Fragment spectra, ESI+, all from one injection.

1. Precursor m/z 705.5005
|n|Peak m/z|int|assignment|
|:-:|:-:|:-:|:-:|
|1|85.1014|23|C6H13+|
|2|100.1121|5||
|3|184.0734|8||
|4|327.0783|100|C18H16O4P+|
|5|453.2198|50|C27H34O4P+|
|6|564.5107|9||
|7|579.3605|56|C36H52O4P+|
|8|705.5020|94|precursor|
Result: Tentative composition C45H70O4P+. (p = 0.66). It comes off at 658 s.
Ranked candidates for C45H69O4P [M+H]+: 0.07 tris(4-nonylphenyl) phosphate, CCCCCCCCCc1ccc(OP(=O)(Oc2ccc(CCCCCCCCC)cc2)Oc2ccc(CCCCCCCCC)cc2)cc1 | 0.06 tris(2-nonylphenyl) phosphate, CCCCCCCCCc1ccccc1OP(=O)(Oc1ccccc1CCCCCCCCC)Oc1ccccc1CCCCCCCCC | 0.87 not listed

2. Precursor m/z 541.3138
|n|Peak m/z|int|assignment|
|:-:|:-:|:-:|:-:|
|1|83.0858|8|C6H11+|
|2|89.0598|4||
|3|91.8650|5||
|4|121.1016|7|C9H13+|
|5|161.0956|5|C11H13O+|
|6|175.1122|20|C12H15O+|
|7|203.1799|6|C15H23+|
|8|209.1172|17|C12H17O3+|
|9|231.1752|10|C16H23O+|
|10|237.1110|21|C11H18NaO4+|
|11|257.2666|5||
|12|312.2982|7||
|13|333.1672|80|C17H26NaO5+|
|14|406.7202|4||
|15|541.3124|100|precursor|
Result: Likely formula C30H46O7 ([M+Na]+, ion C30H46NaO7+). Another ion of the same compound would help confirm this. (p = 0.81). It comes off at 662 s.

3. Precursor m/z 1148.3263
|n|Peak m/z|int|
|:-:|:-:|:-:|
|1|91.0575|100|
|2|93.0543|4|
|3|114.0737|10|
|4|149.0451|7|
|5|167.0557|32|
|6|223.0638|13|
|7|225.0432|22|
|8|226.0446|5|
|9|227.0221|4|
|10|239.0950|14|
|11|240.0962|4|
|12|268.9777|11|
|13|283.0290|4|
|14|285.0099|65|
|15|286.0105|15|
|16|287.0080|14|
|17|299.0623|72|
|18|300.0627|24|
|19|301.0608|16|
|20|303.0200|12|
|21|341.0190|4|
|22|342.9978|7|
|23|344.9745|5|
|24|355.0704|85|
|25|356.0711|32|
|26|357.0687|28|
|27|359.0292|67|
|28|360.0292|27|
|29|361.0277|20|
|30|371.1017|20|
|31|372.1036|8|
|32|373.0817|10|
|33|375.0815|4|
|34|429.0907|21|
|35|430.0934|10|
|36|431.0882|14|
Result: Likely siloxane background ion. (p = 0.95). It comes off at 665 s.

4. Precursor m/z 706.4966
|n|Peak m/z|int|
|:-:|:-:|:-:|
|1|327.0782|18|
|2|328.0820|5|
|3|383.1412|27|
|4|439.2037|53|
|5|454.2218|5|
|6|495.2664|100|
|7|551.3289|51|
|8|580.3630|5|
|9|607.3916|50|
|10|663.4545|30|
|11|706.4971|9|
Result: Candidate ion formulas, none certain: C44H69NO4P+ (score 0.13, explains 89%). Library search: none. It comes off at 662 s.

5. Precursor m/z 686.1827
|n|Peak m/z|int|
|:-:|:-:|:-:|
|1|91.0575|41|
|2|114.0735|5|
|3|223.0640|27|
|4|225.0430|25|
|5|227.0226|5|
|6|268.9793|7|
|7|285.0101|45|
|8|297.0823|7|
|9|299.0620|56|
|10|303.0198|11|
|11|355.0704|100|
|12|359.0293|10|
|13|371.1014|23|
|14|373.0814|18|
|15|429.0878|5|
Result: Likely siloxane background ion. (p = 0.95). It comes off at 668 s.

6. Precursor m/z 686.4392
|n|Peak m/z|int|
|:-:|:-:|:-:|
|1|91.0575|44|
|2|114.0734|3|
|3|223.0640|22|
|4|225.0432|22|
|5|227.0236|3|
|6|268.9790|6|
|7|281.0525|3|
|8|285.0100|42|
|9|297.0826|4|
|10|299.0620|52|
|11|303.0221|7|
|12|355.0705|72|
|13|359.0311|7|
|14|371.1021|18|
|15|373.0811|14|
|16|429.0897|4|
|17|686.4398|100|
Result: Likely siloxane background ion. (p = 0.95). It comes off at 667 s.

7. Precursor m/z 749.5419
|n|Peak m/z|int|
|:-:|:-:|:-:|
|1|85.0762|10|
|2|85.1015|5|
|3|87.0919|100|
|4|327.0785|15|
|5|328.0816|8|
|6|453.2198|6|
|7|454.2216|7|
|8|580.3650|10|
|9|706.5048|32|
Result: Fragments with one fitting formula: 87.0919 C4H11N2+, 85.0762 C4H9N2+. Formula: undetermined. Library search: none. It comes off at 669 s.

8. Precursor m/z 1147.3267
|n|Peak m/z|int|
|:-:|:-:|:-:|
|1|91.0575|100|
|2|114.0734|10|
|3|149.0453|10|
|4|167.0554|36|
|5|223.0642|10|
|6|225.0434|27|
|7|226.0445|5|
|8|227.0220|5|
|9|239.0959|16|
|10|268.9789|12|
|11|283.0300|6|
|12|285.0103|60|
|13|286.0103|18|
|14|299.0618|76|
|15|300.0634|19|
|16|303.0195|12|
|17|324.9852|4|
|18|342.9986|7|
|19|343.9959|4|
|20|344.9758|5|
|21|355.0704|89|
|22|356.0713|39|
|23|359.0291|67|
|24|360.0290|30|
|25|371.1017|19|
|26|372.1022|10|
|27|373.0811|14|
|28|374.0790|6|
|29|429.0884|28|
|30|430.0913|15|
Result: Likely siloxane background ion. (p = 0.95). It comes off at 659 s.

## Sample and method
Source given for the study: environmental samples
Instrument: Q Exactive
Material: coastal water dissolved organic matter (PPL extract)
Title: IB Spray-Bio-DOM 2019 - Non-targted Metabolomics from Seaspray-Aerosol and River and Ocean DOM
